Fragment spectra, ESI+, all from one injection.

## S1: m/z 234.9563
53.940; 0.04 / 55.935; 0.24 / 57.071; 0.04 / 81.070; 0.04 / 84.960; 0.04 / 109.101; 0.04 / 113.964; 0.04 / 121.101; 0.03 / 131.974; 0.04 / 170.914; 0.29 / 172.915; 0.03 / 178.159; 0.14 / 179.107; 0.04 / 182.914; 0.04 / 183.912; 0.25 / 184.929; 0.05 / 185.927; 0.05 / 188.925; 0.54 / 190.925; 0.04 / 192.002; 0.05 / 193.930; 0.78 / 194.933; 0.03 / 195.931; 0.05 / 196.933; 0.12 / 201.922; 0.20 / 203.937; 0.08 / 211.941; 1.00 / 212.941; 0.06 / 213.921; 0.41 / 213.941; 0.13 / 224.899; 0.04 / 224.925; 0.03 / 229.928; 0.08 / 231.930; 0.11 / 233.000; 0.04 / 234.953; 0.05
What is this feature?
Reads as inorganic or metal-containing ion. tR 14.0 min.

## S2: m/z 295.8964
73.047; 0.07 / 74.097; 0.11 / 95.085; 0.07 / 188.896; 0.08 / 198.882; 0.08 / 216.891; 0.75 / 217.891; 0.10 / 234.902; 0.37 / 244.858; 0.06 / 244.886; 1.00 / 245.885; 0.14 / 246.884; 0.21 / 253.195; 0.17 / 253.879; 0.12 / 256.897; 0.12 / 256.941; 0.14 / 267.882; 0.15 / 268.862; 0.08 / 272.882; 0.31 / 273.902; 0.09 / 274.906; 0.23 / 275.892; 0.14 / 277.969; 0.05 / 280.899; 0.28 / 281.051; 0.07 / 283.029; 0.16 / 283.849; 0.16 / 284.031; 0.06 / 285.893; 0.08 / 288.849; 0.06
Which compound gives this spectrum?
Reads as inorganic or metal-containing ion. tR 14.0 min.

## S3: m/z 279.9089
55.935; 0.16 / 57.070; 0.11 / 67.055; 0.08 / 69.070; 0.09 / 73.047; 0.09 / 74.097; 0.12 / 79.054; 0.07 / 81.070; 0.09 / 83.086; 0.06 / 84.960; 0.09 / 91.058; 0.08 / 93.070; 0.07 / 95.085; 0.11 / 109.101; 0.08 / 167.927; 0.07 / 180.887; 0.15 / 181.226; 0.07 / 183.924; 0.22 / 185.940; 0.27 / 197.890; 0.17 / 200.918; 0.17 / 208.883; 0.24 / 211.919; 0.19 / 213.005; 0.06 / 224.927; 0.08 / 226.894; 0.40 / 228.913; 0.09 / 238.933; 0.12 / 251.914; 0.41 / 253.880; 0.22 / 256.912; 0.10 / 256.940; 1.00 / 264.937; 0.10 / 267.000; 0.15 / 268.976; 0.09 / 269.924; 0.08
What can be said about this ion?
Reads as inorganic or metal-containing ion. tR 14.0 min.

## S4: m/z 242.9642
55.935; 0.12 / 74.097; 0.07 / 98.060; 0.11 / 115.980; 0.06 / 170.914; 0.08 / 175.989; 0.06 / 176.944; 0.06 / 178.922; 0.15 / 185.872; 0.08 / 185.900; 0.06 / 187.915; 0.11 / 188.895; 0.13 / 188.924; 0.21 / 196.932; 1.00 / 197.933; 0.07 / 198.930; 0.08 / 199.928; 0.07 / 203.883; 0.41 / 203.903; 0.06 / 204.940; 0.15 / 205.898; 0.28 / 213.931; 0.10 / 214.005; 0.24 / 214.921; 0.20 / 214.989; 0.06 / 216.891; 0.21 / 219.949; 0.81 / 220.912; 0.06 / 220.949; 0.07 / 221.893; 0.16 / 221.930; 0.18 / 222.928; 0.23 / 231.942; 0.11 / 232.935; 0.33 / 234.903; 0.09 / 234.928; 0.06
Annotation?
Reads as inorganic or metal-containing ion. tR 13.9 min.

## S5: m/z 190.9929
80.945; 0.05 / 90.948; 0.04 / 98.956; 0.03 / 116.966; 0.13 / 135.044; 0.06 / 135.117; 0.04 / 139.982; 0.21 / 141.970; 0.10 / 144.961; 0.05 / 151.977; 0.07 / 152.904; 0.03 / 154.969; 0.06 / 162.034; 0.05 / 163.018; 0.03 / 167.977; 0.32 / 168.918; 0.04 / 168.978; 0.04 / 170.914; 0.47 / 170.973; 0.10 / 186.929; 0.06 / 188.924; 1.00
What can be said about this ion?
Reads as inorganic or metal-containing ion. tR 14.0 min.

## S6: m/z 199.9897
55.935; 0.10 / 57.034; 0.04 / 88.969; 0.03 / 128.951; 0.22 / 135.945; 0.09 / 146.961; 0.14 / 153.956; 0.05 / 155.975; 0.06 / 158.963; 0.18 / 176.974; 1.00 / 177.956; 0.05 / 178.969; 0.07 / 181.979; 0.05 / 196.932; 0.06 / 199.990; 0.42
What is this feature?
Reads as inorganic or metal-containing ion. tR 13.9 min.

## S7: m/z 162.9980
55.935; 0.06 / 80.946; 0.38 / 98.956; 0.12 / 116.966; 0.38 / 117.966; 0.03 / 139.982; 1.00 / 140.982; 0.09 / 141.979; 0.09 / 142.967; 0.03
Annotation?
Reads as inorganic or metal-containing ion. tR 14.0 min.

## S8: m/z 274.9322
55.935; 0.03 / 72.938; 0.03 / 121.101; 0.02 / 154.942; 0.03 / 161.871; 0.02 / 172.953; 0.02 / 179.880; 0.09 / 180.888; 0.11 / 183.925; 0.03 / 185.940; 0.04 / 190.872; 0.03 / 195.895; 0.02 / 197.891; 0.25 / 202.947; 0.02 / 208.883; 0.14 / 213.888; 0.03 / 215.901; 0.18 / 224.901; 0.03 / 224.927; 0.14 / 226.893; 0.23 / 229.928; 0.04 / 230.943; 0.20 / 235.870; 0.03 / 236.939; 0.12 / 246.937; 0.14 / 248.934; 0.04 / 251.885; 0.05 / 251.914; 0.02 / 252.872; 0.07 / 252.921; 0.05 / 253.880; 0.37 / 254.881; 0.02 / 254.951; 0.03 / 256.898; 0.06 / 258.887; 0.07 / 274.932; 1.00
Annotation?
Reads as inorganic or metal-containing ion. tR 13.9 min.

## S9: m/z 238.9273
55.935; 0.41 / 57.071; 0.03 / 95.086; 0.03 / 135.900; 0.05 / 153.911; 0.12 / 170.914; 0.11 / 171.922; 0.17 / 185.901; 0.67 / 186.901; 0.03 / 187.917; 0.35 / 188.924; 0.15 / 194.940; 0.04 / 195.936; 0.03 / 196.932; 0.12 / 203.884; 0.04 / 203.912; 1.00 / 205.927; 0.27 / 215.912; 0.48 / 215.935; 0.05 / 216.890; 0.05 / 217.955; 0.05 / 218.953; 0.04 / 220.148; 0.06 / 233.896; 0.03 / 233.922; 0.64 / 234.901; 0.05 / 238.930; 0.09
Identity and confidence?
Reads as inorganic or metal-containing ion. tR 13.9 min.

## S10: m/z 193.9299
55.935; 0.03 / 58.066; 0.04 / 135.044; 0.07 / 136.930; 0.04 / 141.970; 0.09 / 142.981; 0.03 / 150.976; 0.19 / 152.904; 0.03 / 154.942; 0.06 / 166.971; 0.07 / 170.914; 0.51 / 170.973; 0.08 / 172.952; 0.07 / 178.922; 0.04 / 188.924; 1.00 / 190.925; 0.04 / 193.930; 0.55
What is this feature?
Reads as inorganic or metal-containing ion. tR 13.9 min.

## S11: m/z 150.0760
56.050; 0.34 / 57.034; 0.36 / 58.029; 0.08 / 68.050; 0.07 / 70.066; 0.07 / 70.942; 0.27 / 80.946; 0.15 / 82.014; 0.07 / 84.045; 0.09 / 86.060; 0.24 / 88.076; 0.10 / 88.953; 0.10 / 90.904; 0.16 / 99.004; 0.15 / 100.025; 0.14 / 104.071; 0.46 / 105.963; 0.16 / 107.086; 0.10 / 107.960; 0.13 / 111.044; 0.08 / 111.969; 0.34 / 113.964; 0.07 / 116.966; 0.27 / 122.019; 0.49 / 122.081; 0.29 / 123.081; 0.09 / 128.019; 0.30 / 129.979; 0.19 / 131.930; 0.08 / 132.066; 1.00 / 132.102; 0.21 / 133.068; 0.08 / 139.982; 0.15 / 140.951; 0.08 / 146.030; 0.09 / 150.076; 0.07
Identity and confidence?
Likely formula C5H11NO4 ([M+H]+, ion C5H12NO4+). tR 14.0 min.

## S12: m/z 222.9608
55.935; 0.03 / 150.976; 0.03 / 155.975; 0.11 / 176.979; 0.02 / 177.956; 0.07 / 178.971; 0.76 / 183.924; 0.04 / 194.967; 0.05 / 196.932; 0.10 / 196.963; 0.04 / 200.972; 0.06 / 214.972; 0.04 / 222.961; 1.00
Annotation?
Reads as inorganic or metal-containing ion. tR 13.9 min.

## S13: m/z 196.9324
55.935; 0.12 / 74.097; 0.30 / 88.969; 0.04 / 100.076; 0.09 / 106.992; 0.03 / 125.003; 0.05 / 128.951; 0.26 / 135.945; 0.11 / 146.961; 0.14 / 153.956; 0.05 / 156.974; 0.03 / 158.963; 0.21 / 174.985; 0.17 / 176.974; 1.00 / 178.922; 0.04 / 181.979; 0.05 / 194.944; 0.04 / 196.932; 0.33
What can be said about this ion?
No formula scored well. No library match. tR 14.0 min.

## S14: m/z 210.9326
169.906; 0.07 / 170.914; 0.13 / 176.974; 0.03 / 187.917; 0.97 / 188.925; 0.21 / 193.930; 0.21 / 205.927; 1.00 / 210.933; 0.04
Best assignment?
Reads as inorganic or metal-containing ion. tR 13.9 min.

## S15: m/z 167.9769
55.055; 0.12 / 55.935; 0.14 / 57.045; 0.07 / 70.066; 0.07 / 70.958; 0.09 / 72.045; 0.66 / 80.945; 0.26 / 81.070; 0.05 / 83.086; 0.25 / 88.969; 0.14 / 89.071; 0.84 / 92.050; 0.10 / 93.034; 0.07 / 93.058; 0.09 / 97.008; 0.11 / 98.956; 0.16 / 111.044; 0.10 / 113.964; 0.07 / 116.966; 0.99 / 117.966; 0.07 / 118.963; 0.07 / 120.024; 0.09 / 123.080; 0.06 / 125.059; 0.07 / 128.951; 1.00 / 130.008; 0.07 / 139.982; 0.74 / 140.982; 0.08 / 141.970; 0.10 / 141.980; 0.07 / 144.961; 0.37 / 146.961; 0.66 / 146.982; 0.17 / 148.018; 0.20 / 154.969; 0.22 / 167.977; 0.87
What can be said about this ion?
Mass differences fit CO to 139.982. No formula scored well. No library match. tR 14.0 min.

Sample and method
Source given for the study: environmental samples
Acquired on: Q Exactive HF
Preparation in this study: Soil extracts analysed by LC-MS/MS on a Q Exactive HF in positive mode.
Run details: setting: forest; material: forest soil; method: positive mode LC-MS/MS, Q Exactive HF
Dataset: Tuebingen Forest Soil Meta-Metabolome
Tags: Soil, Meta-Metabolome
Repository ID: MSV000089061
